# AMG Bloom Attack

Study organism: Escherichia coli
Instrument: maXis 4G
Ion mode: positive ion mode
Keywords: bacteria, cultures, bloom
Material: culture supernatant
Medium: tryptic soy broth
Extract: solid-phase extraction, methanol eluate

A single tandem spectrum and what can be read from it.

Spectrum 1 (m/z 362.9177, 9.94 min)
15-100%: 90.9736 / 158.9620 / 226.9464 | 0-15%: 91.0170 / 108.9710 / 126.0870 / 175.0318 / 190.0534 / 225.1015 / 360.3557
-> Reads as inorganic or metal-containing ion.
